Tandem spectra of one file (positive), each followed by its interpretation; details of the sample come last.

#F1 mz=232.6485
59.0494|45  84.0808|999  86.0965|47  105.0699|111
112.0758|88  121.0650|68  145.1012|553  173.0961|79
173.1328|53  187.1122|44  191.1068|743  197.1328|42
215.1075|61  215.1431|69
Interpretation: No confident formula. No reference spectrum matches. Elutes at 864 s.

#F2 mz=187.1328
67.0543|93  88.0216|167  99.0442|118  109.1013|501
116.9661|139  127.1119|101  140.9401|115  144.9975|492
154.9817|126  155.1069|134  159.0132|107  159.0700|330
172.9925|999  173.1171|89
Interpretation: Ion formula probably C10H19O3+. The call may need more than this one scan. Elutes at 679 s.

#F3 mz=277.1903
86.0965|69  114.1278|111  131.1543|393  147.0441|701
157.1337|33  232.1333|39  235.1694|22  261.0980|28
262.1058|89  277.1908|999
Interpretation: Likely formula C16H24N2O2 ([M+H]+, ion C16H25N2O2+). Elutes at 583 s.
Peak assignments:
  86.0965 = C5H12N+
  114.1278 = C7H16N+
  131.1543 = C7H19N2+
  147.0441 = C9H7O2+
  157.1337 = C8H17N2O+
  232.1333 = C14H18NO2+ loss of C2H7N
  277.1908 = C16H25N2O2+ (precursor)
Possible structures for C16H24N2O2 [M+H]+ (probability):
  CN(C)CCCCN(C)C(=O)C=Cc1ccc(O)cc1 0.35
  not listed 0.65

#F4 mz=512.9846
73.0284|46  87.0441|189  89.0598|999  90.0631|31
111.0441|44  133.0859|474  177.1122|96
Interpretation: By mass alone: 89.0598 C4H9O2+, 87.0441 C4H7O2+. Often a marker: 89.0598 (polyethylene glycol unit); isomers are possible. No confident formula. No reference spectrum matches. Elutes at 867 s.

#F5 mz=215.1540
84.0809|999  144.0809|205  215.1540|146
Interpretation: [M+H]+ of C14H18N2; best candidate, uncertain: Pyr-T, c1ccc2c(CCN3CCCC3)c[nH]c2c1. Likely class: Indoles and derivatives. Elutes at 665 s.
Peak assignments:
  84.0809 = C5H10N+
  144.0809 = C10H10N+ loss of C4H9N
  215.1540 = C14H19N2+ (precursor)
Possible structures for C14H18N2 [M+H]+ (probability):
  Pyr-T, c1ccc2c(CCN3CCCC3)c[nH]c2c1 0.53
  not listed 0.47

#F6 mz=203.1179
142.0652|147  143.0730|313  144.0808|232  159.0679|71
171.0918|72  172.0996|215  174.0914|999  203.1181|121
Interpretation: [M+H]+ of C12H14N2O; best candidate, uncertain: 9-methoxy-1,2,3,4-tetrahydropyrido[3,4-b]indole, COn1c2c(c3ccccc31)CCNC2. Likely class: Indoles and derivatives. Elutes at 774 s.
Peak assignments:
  142.0652 = C10H8N+ loss of C2H7NO
  143.0730 = C10H9N+•
  144.0808 = C10H10N+ loss of C2H5NO
  171.0918 = C11H11N2+ loss of CH4O
  172.0996 = C11H12N2+•
  174.0914 = C11H12NO+ loss of CH3N
  203.1181 = C12H15N2O+ (precursor)
Possible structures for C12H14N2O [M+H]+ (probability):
  9-methoxy-1,2,3,4-tetrahydropyrido[3,4-b]indole, COn1c2c(c3ccccc31)CCNC2 0.63
  not listed 0.37

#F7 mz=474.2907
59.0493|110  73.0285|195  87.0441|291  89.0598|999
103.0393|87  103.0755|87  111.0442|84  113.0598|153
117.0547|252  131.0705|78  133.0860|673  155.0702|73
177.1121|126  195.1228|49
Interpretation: Likely formula C20H40O11 ([M+NH4]+, ion C20H44NO11+). Elutes at 805 s.
Peak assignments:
  59.0493 = C3H7O+
  73.0285 = C3H5O2+
  87.0441 = C4H7O2+
  89.0598 = C4H9O2+
  103.0393 = C4H7O3+
  103.0755 = C5H11O2+
  111.0442 = C6H7O2+
  113.0598 = C6H9O2+
  117.0547 = C5H9O3+
  131.0705 = C6H11O3+
  133.0860 = C6H13O3+
  155.0702 = C8H11O3+
  177.1121 = C8H17O4+
  195.1228 = C8H19O5+
Possible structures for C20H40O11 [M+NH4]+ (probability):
  O=C(O)CCCOCCOCCOCCOCCOCCOCCOCCOCCO (in silico) 0.07
  COC(=O)CCOCCOCCOCCOCCOCCOCCOCCOCCO 0.06
  not listed 0.87

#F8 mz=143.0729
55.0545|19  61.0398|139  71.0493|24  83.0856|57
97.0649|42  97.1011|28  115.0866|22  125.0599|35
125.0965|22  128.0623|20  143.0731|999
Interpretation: No confident formula. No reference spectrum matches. Elutes at 782 s.

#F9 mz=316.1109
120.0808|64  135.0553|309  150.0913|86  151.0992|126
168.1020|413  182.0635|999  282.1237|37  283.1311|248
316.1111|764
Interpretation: [M+H]+ of C16H17N3O2S, probably 5-O-Desmethyl Omeprazole Sulfide, COc1c(C)cnc(CSc2nc3ccc(O)cc3[nH]2)c1C. Likely class: Benzimidazoles. Elutes at 760 s.
Peak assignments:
  120.0808 = C8H10N+
  135.0553 = C7H7N2O+ (*c1nc2ccc(O)cc2[nH]1)
  150.0913 = C9H12NO+ (*Cc1ncc(C)c(OC)c1C)
  151.0992 = C9H13NO+•
  168.1020 = C9H14NO2+
  182.0635 = C9H12NOS+ (*SCc1ncc(C)c(OC)c1C)
  283.1311 = C16H17N3O2+•
  316.1111 = C16H18N3O2S+ (precursor)
Possible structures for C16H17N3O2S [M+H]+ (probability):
  5-O-Desmethyl Omeprazole Sulfide, COc1c(C)cnc(CSc2nc3ccc(O)cc3[nH]2)c1C 0.77
  not listed 0.23

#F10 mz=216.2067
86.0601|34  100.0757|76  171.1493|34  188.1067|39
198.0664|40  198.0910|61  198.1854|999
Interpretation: Ion formula probably C11H26N3O+. Another ion of the same compound would help confirm this. Elutes at 868 s.

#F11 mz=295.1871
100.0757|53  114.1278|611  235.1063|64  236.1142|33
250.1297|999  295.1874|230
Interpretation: Neutral losses: C2H7N to 250.1297. By mass alone: 114.1278 C7H16N+. Candidate ion formulas, none certain: C12H27N2O6+, score 0.25. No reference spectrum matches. Elutes at 643 s.

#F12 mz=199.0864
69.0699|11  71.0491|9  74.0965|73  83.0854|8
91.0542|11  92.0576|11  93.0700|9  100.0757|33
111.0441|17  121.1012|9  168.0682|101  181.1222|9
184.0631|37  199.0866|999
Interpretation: Likely formula C12H10N2O ([M+H]+, ion C12H11N2O+). Elutes at 756 s.
Peak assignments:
  71.0491 = C4H7O+
  91.0542 = C7H7+
  168.0682 = C11H8N2+•
  184.0631 = C11H8N2O+•
  199.0866 = C12H11N2O+ (precursor)

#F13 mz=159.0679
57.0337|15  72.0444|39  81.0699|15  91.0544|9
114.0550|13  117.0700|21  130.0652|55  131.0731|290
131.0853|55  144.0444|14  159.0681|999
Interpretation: Neutral losses: CO to 131.0731. By mass alone: 130.0652 C9H8N+, 117.0700 C9H9+, 81.0699 C6H9+. Often a marker: 130.0652 (indole methylene); isomers are possible. No confident formula. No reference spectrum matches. Elutes at 775 s.

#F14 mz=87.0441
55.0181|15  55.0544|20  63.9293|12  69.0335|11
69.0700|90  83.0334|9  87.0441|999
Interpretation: Ion formula probably C4H7O2+. May be an in-source fragment. Elutes at 613 s.

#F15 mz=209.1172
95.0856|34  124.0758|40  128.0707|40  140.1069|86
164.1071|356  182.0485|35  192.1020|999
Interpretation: Composition C12H17O3+; not identified further. This scan alone may not settle the call. Much of the strong signal is not assigned to this ion. Elutes at 751 s.

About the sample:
MS platform: Q Exactive HF
Setting: river, Luxembourg monitoring
Material: river surface water
Extract: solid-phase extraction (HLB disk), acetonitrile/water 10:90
Method: LC-HRMS Q Exactive HF, positive mode
Title: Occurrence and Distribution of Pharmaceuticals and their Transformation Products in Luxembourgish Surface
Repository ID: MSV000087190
